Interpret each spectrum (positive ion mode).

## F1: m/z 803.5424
67.915|57
79.080|42
110.027|49
301.141|216 = C16H22NaO4+
411.389|57
413.265|999 = C24H38NaO4+
585.939|55
773.555|60
Annotation: Tentative composition C48H76NaO8+. It comes off at 9.5 min.

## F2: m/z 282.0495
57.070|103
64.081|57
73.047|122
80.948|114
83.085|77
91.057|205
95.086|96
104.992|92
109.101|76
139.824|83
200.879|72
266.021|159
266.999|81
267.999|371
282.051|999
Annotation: Low-mass fragments fit 57.070 C4H9+. It comes off at 9.5 min.

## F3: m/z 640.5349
57.070|196 = C4H9+
59.016|57
71.085|240 = C5H11+
85.101|138 = C6H13+
89.059|999
118.933|70
133.085|434
177.112|105
235.945|61
257.951|66
293.126|75
308.139|70
393.316|67
585.541|78
Annotation: Tentatively CCCCCCCCCCCCCCCCCCOCCOCCOCCOCCOCCOCCOCCOCCO or a related isomer (C34H70O9, [M+NH4]+). It comes off at 9.5 min.
Ranked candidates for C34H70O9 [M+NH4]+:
- CCCCCCCCCCCCCCCCCCOCCOCCOCCOCCOCCOCCOCCOCCO, p=0.59
- other, p=0.41

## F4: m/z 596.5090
53.015|28
57.070|195 = C4H9+
69.070|36
71.086|245 = C5H11+
83.086|47 = C6H11+
85.101|161 = C6H13+
89.060|999
97.101|56 = C7H13+
112.140|33
133.086|564
150.083|39
177.112|124
270.885|38
272.164|41
272.918|37
292.911|45
302.109|37
356.341|37
433.049|44
514.245|47
563.019|46
Annotation: Ion C32H70NO8+, likely [M+NH4]+ of C32H66O8; structure open. It comes off at 9.5 min.
Ranked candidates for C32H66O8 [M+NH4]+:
- CCCCCCCCCCCCCCCCCCOCCOCCOCCOCCOCCOCCOCCO, p=0.49
- other, p=0.51

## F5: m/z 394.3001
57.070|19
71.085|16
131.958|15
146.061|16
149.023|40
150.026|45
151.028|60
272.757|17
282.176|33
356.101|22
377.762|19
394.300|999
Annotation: Tentative composition C22H42NaO4+. What was isolated is the M+1 isotope of that ion. It comes off at 9.6 min.

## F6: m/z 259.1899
55.054|105 = C4H7+
57.070|239 = C4H9+
59.049|22
71.085|298 = C5H11+
83.049|88 = C5H7O+
101.060|859 = C5H9O2+
111.044|889 = C6H7O2+
129.054|999 = C6H9O3+
147.065|421 = C6H11O4+
Annotation: Likely Mono(2-ethylhexyl) adipate, CCCCC(CC)COC(=O)CCCCC(=O)O or a close isomer (C14H26O4, [M+H]+). It comes off at 9.6 min.
Ranked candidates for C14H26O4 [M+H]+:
- Mono(2-ethylhexyl) adipate, CCCCC(CC)COC(=O)CCCCC(=O)O, p=0.40
- Diisobutyl adipate, CC(C)COC(=O)CCCCC(=O)OCC(C)C, p=0.04
- other, p=0.56

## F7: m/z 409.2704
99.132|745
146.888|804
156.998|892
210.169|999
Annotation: Composition C22H42KO4+; not identified further. This ion alone may not settle the call. Some main peaks are unassigned, so the spectrum may be mixed. It comes off at 9.6 min.

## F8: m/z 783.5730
109.887|53
240.152|80
274.987|77
393.297|999 = C22H42NaO4+
399.269|82
413.266|387 = C24H38NaO4+
Annotation: Ion C46H80NaO8+, likely [M+Na]+ of C46H80O8; structure open. A better scan would help confirm this. It comes off at 9.6 min.

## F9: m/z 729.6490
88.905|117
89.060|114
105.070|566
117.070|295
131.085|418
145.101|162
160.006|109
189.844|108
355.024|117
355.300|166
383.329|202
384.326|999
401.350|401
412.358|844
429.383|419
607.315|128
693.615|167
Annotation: Formula candidates: C46H85N2O4+ (score 0.83, explains 76%). If right, neutral C46H84N2O4, [M+H]+. If C46H85N2O4+: main product ions: 429.383 C28H49N2O+, 412.358 C28H46NO+, 401.350 C26H45N2O+, 384.326 C26H42NO+, 383.329 C27H43O+, 355.300 C25H39O+, 145.101 C11H13+, 131.085 C10H11+, 117.070 C9H9+, 105.070 C8H9+. It comes off at 9.6 min.

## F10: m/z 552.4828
57.070|267 = C4H9+
58.925|29
71.085|220 = C5H11+
73.065|30
85.101|125 = C6H13+
89.059|999
93.974|32
97.101|27
133.086|349
177.112|97
214.935|33
239.150|41
304.139|33
437.678|35
Annotation: Tentatively CCCCCCCCCCCCCCCCCCOCCOCCOCCOCCOCCOCCO or a related isomer (C30H62O7, [M+NH4]+). It comes off at 9.7 min.
Ranked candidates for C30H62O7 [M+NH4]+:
- CCCCCCCCCCCCCCCCCCOCCOCCOCCOCCOCCOCCO, p=0.65
- other, p=0.35

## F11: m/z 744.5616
57.070|26
60.044|122 = C2H6NO+
60.056|29
67.054|35
69.070|54 = C5H9+
78.042|27
81.070|86 = C6H9+
83.085|44 = C6H11+
95.085|67 = C7H11+
97.101|34
109.101|37
121.101|32
135.117|35
148.822|29
184.073|38
244.226|157
303.889|30
306.314|309 = C21H40N+
324.325|338 = C21H42NO+
342.333|34
438.130|34
522.374|36
532.505|100
550.518|999 = C35H68NO3+
568.525|58
Annotation: Ion C41H78NO10+, likely [M+H]+ of C41H77NO10; structure open. It comes off at 9.7 min.
Ranked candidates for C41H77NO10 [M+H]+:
- CCCCCCCCCCCCC(O)C(=O)NC(COC1OC(C(=O)O)C(O)C(O)C1O)C(O)CCCCCCCCCC1CC1CCCCCC, p=0.30
- other, p=0.70

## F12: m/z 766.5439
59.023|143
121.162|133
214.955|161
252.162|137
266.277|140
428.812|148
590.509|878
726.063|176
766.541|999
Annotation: Tentative composition C41H77NNaO10+. This ion alone may not settle the call. It comes off at 9.7 min.

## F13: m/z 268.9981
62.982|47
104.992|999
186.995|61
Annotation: Likely salt cluster ion: C6H9O6Na4+. It comes off at 9.7 min.

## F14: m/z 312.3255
57.070|25 = C4H9+
69.070|13 = C5H9+
74.060|11 = C3H8NO+
88.076|49 = C4H10NO+
89.074|12
91.876|9
102.091|34 = C5H12NO+
110.104|10
228.753|13
263.783|11
312.325|999 = precursor
Annotation: Ion C20H42NO+, likely [M+H]+ of C20H41NO; structure open. It comes off at 9.8 min.
Ranked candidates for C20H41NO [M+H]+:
- Icosanamide, CCCCCCCCCCCCCCCCCCCC(N)=O, p=0.39
- 4-hexadecylmorpholine, CCCCCCCCCCCCCCCCN1CCOCC1, p=0.18
- other, p=0.43

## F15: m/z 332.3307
58.033|21
58.065|91 = C3H8N+
91.054|362 = C7H7+
118.974|34
156.018|29
171.014|159
172.014|82
214.836|30
218.821|26
224.120|37
239.113|39
240.114|52
240.268|231 = C16H34N+ (loss of C7H8)
300.255|27
332.330|999 = precursor
Annotation: Tentatively Benzyl-dimethyl-tetradecylammonium, CCCCCCCCCCCCCC[N+](C)(C)Cc1ccccc1 or a related isomer (C23H42N, [M]+). Likely class: Benzene and substituted derivatives. It comes off at 9.8 min.
Ranked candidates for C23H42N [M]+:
- Benzyl-dimethyl-tetradecylammonium, CCCCCCCCCCCCCC[N+](C)(C)Cc1ccccc1, p=0.61
- other, p=0.39

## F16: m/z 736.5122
86.096|87 = C5H12N+
124.999|20
184.073|999 = C5H15NO4P+
355.693|22
486.686|21
Annotation: A weak lead: PC 30:1;O2, C38H74NO10P, [M+H]+. It comes off at 9.8 min.

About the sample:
Species: Homo sapiens
Acquired on: Thermo Q Exactive Orbitrap
Sample metadata: method: reversed phase C18, positive mode; material: lung cancer cells; strain: A549; time: 24 hours; genotype: wild type; sample source: A549 cell line
Data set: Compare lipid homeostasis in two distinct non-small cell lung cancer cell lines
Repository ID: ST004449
